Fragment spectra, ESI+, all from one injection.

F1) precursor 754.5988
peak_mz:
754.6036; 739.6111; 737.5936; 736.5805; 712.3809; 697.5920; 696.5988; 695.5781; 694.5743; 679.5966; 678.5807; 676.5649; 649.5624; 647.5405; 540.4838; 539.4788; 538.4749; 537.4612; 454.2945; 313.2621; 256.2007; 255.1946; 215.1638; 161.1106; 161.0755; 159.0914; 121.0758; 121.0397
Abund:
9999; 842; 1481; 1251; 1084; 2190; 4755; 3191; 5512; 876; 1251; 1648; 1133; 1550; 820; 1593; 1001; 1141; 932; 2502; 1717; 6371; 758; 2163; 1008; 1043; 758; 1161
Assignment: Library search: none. No formula scored well. Neutral losses: C2H4O2 to 694.5743. By mass alone: 159.0914 C10H11N2+, 121.0758 C7H9N2+. Possible markers: 159.0914 (tryptophan immonium). Retention time: 8.6 min.

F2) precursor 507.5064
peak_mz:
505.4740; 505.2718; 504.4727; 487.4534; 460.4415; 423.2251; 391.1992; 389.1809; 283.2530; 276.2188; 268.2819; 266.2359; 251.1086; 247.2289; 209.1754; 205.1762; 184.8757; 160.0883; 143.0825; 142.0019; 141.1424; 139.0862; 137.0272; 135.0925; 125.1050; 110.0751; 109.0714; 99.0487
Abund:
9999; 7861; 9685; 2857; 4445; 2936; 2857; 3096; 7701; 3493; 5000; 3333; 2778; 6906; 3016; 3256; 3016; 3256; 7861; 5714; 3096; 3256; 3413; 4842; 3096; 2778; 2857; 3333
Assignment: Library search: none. No formula scored well. Retention time: 8.7 min.

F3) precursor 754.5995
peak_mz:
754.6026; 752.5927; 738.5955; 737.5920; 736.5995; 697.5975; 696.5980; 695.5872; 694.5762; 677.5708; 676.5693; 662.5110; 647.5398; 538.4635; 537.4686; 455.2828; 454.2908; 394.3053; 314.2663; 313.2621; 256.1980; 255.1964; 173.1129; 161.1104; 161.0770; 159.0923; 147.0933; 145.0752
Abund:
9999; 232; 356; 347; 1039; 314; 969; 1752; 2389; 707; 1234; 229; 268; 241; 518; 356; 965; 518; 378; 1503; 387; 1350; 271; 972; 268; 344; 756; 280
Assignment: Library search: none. No formula scored well. Neutral losses: C2H4O2 to 694.5762. By mass alone: 145.0752 C9H9N2+. Retention time: 7.7 min.

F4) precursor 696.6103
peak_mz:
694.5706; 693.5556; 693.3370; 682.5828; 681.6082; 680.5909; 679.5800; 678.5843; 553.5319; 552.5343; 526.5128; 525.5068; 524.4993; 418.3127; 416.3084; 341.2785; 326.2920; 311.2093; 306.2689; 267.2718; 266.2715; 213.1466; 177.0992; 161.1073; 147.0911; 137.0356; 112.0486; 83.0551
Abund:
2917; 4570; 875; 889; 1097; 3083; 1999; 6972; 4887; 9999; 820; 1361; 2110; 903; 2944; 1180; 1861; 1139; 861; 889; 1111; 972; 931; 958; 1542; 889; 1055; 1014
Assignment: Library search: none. No formula scored well. Neutral losses: NH3 to 679.5800. By mass alone: 161.1073 C10H13N2+, 147.0911 C9H11N2+. Retention time: 8.1 min.

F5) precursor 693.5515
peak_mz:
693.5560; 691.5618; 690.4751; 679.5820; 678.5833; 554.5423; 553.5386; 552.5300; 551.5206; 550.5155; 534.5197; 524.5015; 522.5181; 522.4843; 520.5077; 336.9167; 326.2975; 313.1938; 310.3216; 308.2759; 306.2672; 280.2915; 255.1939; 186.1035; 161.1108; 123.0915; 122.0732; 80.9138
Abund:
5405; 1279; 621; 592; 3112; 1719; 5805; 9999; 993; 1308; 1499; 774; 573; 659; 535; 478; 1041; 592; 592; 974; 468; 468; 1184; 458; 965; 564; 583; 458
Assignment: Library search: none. No formula scored well. Neutral losses: C2H8NO4P to 552.5300. By mass alone: 123.0915 C7H11N2+. Retention time: 7.7 min.

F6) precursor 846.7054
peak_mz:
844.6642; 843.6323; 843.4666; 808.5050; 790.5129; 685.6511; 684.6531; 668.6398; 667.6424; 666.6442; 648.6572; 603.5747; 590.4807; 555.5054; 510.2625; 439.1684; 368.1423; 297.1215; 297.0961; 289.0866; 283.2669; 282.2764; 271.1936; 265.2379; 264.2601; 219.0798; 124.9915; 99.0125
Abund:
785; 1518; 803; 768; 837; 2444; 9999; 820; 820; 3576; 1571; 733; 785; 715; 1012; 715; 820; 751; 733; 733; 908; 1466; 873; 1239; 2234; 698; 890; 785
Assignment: Likely formula C48H95NO10 ([M+H]+, ion C48H96NO10+). Retention time: 8.9 min.
Fragment ions: 685.6511: C46H85O3+ loss of C2H11NO7; 684.6531: C42H86NO5+ loss of C6H10O5; 667.6424: C46H83O2+ loss of C2H13NO8; 648.6572: C47H84+•; 297.0961: C14H17O7+; 219.0798: C16H11O+

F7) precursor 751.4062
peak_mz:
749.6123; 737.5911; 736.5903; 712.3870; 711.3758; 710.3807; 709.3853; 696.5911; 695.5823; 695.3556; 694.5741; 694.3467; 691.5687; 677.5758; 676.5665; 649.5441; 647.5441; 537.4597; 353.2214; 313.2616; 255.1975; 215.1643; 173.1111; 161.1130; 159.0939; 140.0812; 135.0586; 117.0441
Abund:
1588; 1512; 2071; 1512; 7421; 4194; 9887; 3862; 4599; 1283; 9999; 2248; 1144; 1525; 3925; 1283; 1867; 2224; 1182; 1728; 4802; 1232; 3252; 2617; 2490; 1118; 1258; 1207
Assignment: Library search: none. No formula scored well. By mass alone: 140.0812 C6H10N3O+, 117.0441 C7H5N2+. Retention time: 8.7 min.

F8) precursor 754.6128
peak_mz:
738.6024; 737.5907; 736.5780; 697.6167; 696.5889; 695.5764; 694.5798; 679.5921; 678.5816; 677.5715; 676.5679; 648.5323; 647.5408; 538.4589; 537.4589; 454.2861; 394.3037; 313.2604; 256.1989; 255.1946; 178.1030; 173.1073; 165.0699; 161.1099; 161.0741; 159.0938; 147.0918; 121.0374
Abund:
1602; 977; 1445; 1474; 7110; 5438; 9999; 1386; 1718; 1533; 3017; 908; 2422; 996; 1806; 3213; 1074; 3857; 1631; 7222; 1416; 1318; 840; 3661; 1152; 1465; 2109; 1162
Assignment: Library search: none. No formula scored well. By mass alone: 173.1073 C11H13N2+, 147.0918 C9H11N2+. Retention time: 8.4 min.

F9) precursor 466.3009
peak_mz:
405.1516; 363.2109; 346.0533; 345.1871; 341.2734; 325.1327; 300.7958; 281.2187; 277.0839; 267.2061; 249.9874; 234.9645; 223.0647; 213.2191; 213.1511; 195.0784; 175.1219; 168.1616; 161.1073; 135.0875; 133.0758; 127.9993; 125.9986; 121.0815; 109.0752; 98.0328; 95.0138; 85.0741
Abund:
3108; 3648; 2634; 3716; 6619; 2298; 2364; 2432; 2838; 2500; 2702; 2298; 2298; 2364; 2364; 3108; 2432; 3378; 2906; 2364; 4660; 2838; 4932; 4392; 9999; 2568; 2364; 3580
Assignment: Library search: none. No formula scored well. By mass alone: 161.1073 C10H13N2+, 133.0758 C8H9N2+, 109.0752 C6H9N2+. Retention time: 8.3 min.

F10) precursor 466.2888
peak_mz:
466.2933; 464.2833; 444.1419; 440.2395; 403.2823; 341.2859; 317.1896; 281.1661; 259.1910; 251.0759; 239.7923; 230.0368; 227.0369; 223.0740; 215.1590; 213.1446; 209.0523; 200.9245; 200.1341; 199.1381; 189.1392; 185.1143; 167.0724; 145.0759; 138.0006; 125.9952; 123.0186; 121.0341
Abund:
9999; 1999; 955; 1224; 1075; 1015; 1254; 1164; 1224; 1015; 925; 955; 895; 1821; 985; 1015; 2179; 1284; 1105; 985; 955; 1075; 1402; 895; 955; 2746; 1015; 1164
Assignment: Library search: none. No formula scored well. By mass alone: 145.0759 C9H9N2+, 123.0186 C5H3N2O2+. Retention time: 7.8 min.

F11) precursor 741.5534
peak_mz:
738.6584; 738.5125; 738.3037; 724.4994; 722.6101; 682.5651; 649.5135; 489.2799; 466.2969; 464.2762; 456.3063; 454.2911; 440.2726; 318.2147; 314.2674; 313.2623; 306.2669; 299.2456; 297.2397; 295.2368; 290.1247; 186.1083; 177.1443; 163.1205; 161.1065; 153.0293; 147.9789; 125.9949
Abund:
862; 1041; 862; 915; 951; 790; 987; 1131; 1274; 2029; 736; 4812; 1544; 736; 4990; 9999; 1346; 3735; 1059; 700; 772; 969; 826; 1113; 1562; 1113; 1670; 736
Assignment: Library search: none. No formula scored well. By mass alone: 161.1065 C10H13N2+, 153.0293 C6H5N2O3+. Retention time: 8.1 min.

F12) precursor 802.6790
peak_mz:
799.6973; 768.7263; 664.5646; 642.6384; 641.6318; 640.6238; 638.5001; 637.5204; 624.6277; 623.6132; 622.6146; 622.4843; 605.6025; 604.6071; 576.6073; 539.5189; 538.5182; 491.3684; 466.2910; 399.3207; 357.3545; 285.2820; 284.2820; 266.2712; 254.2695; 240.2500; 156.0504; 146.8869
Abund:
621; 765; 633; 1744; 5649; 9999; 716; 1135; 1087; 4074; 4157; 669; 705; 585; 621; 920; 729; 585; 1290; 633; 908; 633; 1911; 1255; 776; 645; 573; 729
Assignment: Tentatively the lipid HexCer 40:0;O3 (C46H91NO9, [M+H]+). Retention time: 8.7 min.
Fragment ions: 642.6384: C40H84NO4+ loss of C6H8O5; 640.6238: C40H82NO4+ loss of C6H10O5; 624.6277: C40H82NO3+ loss of C6H10O6; 623.6132: C44H79O+ loss of C2H13NO8; 622.6146: C40H80NO3+ loss of C6H12O6; 605.6025: C44H77+ loss of C2H15NO9; 576.6073: C39H78NO+; 538.5182: C34H68NO3+; 156.0504: C3H10NO6+

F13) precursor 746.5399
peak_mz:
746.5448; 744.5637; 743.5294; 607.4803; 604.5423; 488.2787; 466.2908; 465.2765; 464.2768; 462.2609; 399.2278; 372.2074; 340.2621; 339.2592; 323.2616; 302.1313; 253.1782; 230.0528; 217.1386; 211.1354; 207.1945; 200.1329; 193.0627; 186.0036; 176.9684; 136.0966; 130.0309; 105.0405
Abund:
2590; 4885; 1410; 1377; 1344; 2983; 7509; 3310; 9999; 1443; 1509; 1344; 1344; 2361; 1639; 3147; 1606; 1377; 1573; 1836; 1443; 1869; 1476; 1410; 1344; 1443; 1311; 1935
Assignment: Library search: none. No formula scored well. By mass alone: 136.0966 C5H14NO3+. Retention time: 7.8 min.

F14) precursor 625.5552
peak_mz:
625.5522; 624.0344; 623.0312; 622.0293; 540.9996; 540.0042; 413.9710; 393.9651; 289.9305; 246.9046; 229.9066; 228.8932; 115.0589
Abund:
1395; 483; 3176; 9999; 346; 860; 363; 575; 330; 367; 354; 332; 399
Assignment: Likely formula C37H72N2O5 ([M+H]+, ion C37H73N2O5+). Much of the strong signal is not assigned to this ion. Retention time: 8.3 min.

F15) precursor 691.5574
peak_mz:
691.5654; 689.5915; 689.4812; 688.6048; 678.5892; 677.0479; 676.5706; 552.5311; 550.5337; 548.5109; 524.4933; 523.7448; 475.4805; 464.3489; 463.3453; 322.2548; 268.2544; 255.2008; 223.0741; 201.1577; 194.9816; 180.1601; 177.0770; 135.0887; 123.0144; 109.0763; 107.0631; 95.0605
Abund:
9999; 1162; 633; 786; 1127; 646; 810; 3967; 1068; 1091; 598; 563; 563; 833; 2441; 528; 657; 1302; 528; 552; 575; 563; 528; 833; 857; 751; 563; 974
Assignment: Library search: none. No formula scored well. Neutral losses: C2H8NO4P to 550.5337. By mass alone: 109.0763 C6H9N2+, 95.0605 C5H7N2+. Retention time: 8.6 min.

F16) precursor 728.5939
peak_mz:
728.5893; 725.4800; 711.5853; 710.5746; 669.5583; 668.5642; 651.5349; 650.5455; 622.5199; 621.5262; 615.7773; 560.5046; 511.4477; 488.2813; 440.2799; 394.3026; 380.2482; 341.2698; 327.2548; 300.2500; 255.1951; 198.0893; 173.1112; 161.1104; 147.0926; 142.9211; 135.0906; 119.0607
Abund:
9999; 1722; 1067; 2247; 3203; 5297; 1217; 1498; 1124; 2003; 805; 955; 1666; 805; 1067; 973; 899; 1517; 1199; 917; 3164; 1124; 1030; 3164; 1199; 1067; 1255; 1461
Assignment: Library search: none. No formula scored well. Neutral losses: C6H6 to 650.5455. By mass alone: 119.0607 C7H7N2+. Retention time: 8.3 min.

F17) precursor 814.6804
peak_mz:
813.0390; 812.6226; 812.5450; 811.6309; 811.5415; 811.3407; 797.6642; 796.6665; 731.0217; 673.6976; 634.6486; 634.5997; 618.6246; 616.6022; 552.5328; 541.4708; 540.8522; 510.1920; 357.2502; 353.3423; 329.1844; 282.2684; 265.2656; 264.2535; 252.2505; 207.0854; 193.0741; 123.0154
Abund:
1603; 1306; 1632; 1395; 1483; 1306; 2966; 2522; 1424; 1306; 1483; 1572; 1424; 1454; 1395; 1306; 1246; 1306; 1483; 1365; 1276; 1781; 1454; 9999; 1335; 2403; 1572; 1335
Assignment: Best ion formula, uncertain: C47H92NO9+. Retention time: 8.8 min.

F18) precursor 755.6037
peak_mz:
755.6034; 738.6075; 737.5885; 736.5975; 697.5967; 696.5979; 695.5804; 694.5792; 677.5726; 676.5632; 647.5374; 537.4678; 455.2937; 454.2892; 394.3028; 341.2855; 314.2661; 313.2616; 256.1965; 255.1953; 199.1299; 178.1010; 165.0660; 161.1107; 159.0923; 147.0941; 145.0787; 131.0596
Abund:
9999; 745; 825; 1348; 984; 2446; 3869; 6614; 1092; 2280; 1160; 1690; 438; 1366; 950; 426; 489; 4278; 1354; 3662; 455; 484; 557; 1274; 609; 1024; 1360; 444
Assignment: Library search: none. No formula scored well. Neutral losses: H2O to 737.5885, C2H4O2 to 695.5804. By mass alone: 131.0596 C8H7N2+. Retention time: 7.8 min.

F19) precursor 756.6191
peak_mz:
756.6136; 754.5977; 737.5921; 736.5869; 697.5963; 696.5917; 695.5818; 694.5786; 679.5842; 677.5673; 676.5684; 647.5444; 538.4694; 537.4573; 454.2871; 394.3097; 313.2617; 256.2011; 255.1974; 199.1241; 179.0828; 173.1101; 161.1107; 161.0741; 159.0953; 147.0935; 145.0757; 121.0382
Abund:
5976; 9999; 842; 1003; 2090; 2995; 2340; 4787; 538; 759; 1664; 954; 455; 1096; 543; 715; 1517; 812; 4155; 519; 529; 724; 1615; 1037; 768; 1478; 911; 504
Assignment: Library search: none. No formula scored well. Neutral losses: C2H4O2 to 696.5917. By mass alone: 145.0757 C9H9N2+. Retention time: 8.5 min.

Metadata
Acquired on: maXis
Run type: blank
Project: 20200205 FecalKit LCMS Evaluation
